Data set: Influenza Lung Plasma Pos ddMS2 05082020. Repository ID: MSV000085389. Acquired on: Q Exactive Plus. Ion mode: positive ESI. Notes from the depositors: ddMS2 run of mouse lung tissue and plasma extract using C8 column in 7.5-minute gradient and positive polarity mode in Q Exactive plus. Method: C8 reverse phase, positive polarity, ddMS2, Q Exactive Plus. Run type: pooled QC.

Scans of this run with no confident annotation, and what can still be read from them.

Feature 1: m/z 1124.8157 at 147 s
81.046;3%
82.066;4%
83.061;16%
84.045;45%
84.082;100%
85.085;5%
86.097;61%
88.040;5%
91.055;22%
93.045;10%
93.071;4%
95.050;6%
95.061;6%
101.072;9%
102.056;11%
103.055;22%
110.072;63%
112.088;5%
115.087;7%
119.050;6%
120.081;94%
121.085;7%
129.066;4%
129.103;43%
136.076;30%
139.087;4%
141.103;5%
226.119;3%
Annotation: By mass alone: 120.081 C8H10N+, 115.087 C5H11N2O+, 110.072 C5H8N3+, 103.055 C8H7+, 102.056 C4H8NO2+, 101.072 C4H9N2O+, 95.061 C5H7N2+, 95.050 C6H7O+, 93.045 C5H5N2+, 91.055 C7H7+, 86.097 C5H12N+, 84.082 C5H10N+, 84.045 C4H6NO+, 83.061 C4H7N2+. No confident formula. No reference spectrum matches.

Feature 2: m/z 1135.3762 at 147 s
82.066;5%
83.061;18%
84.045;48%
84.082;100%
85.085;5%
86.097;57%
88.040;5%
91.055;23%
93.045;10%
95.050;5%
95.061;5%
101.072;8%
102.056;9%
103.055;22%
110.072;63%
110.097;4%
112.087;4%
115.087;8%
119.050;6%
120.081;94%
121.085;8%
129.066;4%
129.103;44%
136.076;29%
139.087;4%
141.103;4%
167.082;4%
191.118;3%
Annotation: By mass alone: 120.081 C8H10N+, 115.087 C5H11N2O+, 110.072 C5H8N3+, 103.055 C8H7+, 102.056 C4H8NO2+, 101.072 C4H9N2O+, 95.061 C5H7N2+, 95.050 C6H7O+, 93.045 C5H5N2+, 91.055 C7H7+, 88.040 C3H6NO2+, 86.097 C5H12N+, 84.082 C5H10N+, 84.045 C4H6NO+, 83.061 C4H7N2+. No confident formula. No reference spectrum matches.

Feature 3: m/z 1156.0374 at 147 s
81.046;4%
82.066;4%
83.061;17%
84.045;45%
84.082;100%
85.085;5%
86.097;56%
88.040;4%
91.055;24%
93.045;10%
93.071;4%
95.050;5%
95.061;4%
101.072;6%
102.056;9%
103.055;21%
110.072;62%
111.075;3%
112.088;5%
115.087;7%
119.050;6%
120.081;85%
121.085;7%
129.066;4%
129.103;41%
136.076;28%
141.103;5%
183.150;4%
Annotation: By mass alone: 120.081 C8H10N+, 115.087 C5H11N2O+, 110.072 C5H8N3+, 103.055 C8H7+, 102.056 C4H8NO2+, 101.072 C4H9N2O+, 95.050 C6H7O+, 93.045 C5H5N2+, 91.055 C7H7+, 86.097 C5H12N+, 84.082 C5H10N+, 84.045 C4H6NO+, 83.061 C4H7N2+. No confident formula. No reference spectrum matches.

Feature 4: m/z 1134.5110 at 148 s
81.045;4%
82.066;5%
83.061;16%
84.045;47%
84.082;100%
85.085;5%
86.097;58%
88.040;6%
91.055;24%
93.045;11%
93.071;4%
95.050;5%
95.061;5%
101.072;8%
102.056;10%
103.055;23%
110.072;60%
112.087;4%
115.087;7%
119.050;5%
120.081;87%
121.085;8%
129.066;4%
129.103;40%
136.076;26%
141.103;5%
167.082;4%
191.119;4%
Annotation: By mass alone: 120.081 C8H10N+, 115.087 C5H11N2O+, 110.072 C5H8N3+, 103.055 C8H7+, 102.056 C4H8NO2+, 101.072 C4H9N2O+, 95.061 C5H7N2+, 95.050 C6H7O+, 93.045 C5H5N2+, 91.055 C7H7+, 88.040 C3H6NO2+, 86.097 C5H12N+, 84.082 C5H10N+, 84.045 C4H6NO+, 83.061 C4H7N2+. No confident formula. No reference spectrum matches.

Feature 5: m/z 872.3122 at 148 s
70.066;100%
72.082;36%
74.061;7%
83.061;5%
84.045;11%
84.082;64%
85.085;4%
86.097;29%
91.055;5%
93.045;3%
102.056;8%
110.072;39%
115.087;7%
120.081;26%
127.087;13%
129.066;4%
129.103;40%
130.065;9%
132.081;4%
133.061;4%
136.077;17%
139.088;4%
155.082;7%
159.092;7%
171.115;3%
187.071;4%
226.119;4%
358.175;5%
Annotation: By mass alone: 159.092 C10H11N2+, 136.077 C8H10NO+, 130.065 C9H8N+, 120.081 C8H10N+, 115.087 C5H11N2O+, 110.072 C5H8N3+, 102.056 C4H8NO2+, 86.097 C5H12N+, 84.082 C5H10N+, 84.045 C4H6NO+, 83.061 C4H7N2+, 74.061 C3H8NO+, 72.082 C4H10N+, 70.066 C4H8N+. No confident formula. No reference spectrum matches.

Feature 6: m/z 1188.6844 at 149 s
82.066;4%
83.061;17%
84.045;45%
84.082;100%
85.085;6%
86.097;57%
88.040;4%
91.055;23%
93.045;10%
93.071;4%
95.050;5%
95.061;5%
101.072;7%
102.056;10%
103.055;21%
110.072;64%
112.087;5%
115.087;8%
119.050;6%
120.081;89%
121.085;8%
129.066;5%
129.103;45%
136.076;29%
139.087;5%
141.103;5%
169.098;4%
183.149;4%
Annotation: By mass alone: 120.081 C8H10N+, 115.087 C5H11N2O+, 110.072 C5H8N3+, 103.055 C8H7+, 102.056 C4H8NO2+, 101.072 C4H9N2O+, 95.061 C5H7N2+, 95.050 C6H7O+, 93.045 C5H5N2+, 91.055 C7H7+, 86.097 C5H12N+, 84.082 C5H10N+, 84.045 C4H6NO+, 83.061 C4H7N2+. No confident formula. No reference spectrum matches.

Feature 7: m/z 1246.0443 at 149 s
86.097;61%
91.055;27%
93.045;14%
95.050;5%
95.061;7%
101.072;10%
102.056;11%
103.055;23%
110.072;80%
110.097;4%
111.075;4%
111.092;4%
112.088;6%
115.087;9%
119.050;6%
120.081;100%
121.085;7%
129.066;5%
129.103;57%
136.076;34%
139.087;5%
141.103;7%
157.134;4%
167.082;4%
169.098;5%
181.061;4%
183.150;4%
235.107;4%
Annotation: By mass alone: 120.081 C8H10N+, 115.087 C5H11N2O+, 112.088 C5H10N3+, 110.072 C5H8N3+, 103.055 C8H7+, 102.056 C4H8NO2+, 101.072 C4H9N2O+, 95.061 C5H7N2+, 93.045 C5H5N2+, 91.055 C7H7+, 86.097 C5H12N+. No confident formula. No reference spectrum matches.

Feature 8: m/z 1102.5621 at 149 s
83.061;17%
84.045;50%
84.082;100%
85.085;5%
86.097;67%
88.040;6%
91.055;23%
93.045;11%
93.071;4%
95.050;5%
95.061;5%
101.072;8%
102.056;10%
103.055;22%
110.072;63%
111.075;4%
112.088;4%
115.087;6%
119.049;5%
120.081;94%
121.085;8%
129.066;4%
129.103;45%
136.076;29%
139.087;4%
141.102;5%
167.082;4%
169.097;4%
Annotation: By mass alone: 120.081 C8H10N+, 115.087 C5H11N2O+, 110.072 C5H8N3+, 103.055 C8H7+, 102.056 C4H8NO2+, 101.072 C4H9N2O+, 93.045 C5H5N2+, 91.055 C7H7+, 88.040 C3H6NO2+, 86.097 C5H12N+, 84.082 C5H10N+, 84.045 C4H6NO+, 83.061 C4H7N2+. No confident formula. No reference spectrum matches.

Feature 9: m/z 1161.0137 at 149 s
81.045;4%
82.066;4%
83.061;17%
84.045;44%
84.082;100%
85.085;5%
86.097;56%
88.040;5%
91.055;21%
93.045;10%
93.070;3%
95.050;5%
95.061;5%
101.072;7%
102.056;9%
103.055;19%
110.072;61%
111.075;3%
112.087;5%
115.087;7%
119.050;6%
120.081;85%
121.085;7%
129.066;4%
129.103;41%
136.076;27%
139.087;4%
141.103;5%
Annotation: By mass alone: 120.081 C8H10N+, 115.087 C5H11N2O+, 110.072 C5H8N3+, 103.055 C8H7+, 102.056 C4H8NO2+, 101.072 C4H9N2O+, 93.045 C5H5N2+, 91.055 C7H7+, 86.097 C5H12N+, 84.082 C5H10N+, 84.045 C4H6NO+, 83.061 C4H7N2+. No confident formula. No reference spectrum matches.

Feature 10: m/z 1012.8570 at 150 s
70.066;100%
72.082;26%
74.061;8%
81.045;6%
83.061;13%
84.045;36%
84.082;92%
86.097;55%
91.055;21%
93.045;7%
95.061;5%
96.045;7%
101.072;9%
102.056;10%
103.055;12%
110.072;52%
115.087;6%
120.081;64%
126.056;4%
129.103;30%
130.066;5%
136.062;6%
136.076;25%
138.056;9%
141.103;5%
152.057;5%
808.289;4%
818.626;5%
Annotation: By mass alone: 138.056 C7H8NO2+, 120.081 C8H10N+, 115.087 C5H11N2O+, 110.072 C5H8N3+, 103.055 C8H7+, 102.056 C4H8NO2+, 101.072 C4H9N2O+, 96.045 C5H6NO+, 95.061 C5H7N2+, 93.045 C5H5N2+, 91.055 C7H7+, 86.097 C5H12N+, 84.082 C5H10N+, 84.045 C4H6NO+, 83.061 C4H7N2+, 81.045 C4H5N2+, 74.061 C3H8NO+, 72.082 C4H10N+, 70.066 C4H8N+. No confident formula. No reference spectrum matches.

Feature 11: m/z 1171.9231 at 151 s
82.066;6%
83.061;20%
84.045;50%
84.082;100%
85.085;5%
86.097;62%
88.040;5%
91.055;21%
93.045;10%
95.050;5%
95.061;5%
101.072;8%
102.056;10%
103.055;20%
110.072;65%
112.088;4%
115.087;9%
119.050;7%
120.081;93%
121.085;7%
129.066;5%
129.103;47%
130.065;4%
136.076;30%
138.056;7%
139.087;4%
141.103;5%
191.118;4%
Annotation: By mass alone: 138.056 C7H8NO2+, 120.081 C8H10N+, 115.087 C5H11N2O+, 110.072 C5H8N3+, 103.055 C8H7+, 102.056 C4H8NO2+, 101.072 C4H9N2O+, 95.061 C5H7N2+, 95.050 C6H7O+, 93.045 C5H5N2+, 91.055 C7H7+, 86.097 C5H12N+, 84.082 C5H10N+, 84.045 C4H6NO+, 83.061 C4H7N2+, 82.066 C5H8N+. No confident formula. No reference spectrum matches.

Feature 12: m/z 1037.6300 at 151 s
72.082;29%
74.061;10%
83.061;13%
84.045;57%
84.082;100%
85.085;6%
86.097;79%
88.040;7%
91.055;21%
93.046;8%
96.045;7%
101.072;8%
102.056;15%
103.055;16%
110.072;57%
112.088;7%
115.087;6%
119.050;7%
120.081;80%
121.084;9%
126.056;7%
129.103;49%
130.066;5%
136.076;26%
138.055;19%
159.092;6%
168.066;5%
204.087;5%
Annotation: By mass alone: 159.092 C10H11N2+, 126.056 C6H8NO2+, 120.081 C8H10N+, 115.087 C5H11N2O+, 110.072 C5H8N3+, 103.055 C8H7+, 102.056 C4H8NO2+, 101.072 C4H9N2O+, 96.045 C5H6NO+, 93.046 C5H5N2+, 91.055 C7H7+, 88.040 C3H6NO2+, 86.097 C5H12N+, 84.082 C5H10N+, 84.045 C4H6NO+, 83.061 C4H7N2+, 74.061 C3H8NO+, 72.082 C4H10N+. No confident formula. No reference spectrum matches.

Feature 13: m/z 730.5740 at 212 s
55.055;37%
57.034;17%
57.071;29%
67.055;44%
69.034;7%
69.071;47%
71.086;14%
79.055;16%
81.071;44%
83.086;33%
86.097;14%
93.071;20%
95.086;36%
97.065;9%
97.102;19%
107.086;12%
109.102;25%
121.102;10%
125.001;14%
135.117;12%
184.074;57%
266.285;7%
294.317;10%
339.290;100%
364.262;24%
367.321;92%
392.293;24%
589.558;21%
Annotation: Composition C41H81NO7P+; not identified further. Likely class: Glycerophospholipids.
Peak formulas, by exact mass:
589.558 C39H73O3+
392.293 C20H43NO4P+
367.321 C23H43O3+
364.262 C22H36O4+•
294.317 C20H40N+
266.285 C18H36N+
184.074 C5H15NO4P+
135.117 C10H15+
125.001 C2H6O4P+
121.102 C9H13+
109.102 C8H13+
107.086 C8H11+
97.102 C7H13+
97.065 C6H9O+
95.086 C7H11+
93.071 C7H9+
86.097 C5H12N+
83.086 C6H11+
81.071 C6H9+
79.055 C6H7+
71.086 C5H11+
69.071 C5H9+
69.034 C4H5O+
67.055 C5H7+
57.071 C4H9+
57.034 C3H5O+
55.055 C4H7+

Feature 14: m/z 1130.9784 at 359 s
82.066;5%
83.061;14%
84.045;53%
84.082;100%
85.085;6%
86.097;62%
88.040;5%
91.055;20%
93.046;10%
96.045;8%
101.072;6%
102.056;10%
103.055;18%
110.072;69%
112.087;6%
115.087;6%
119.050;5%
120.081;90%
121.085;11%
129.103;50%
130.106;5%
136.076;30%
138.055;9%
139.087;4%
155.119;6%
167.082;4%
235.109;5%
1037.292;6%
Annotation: By mass alone: 120.081 C8H10N+, 115.087 C5H11N2O+, 112.087 C5H10N3+, 110.072 C5H8N3+, 103.055 C8H7+, 102.056 C4H8NO2+, 101.072 C4H9N2O+, 96.045 C5H6NO+, 93.046 C5H5N2+, 91.055 C7H7+, 86.097 C5H12N+, 84.082 C5H10N+, 84.045 C4H6NO+, 83.061 C4H7N2+. No confident formula. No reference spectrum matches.

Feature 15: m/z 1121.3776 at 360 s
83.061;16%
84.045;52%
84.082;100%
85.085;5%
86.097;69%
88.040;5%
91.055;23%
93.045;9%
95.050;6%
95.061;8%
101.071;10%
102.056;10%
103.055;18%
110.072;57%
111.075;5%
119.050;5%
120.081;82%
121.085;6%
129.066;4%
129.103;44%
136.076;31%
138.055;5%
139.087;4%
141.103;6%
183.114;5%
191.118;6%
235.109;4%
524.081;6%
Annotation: By mass alone: 141.103 C7H13N2O+, 120.081 C8H10N+, 110.072 C5H8N3+, 103.055 C8H7+, 102.056 C4H8NO2+, 101.071 C4H9N2O+, 95.061 C5H7N2+, 95.050 C6H7O+, 93.045 C5H5N2+, 91.055 C7H7+, 86.097 C5H12N+, 84.082 C5H10N+, 84.045 C4H6NO+, 83.061 C4H7N2+. No confident formula. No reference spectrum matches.
